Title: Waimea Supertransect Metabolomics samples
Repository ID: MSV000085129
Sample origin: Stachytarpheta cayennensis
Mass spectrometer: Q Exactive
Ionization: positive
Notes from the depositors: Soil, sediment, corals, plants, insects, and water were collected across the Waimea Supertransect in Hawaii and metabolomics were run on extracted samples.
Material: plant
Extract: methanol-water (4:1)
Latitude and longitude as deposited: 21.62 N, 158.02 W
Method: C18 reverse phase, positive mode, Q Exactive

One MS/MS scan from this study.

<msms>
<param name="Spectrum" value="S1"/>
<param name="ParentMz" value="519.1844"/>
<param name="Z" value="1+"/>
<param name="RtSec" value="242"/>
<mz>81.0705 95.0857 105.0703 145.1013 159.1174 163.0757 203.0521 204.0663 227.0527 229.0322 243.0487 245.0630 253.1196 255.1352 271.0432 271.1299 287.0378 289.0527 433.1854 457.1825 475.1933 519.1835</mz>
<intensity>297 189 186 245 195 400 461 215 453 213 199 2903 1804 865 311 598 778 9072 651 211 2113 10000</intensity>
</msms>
Ion formula probably C24H32NaO11+. This ion alone may not settle the call. Estimated probability 0.64.
Fragment ions: 163.0757 C10H11O2+; 203.0521 C6H12NaO6+; 227.0527 C8H12NaO6+; 245.0630 C8H14NaO7+; 253.1196 C15H18NaO2+; 255.1352 C15H20NaO2+; 271.1299 C15H20NaO3+; 287.0378 C9H12NaO9+; 289.0527 C9H14NaO9+; 433.1854 C23H29O8+ (loss of CH3NaO3); 475.1933 C23H32NaO9+ (loss of CO2); 519.1835 precursor
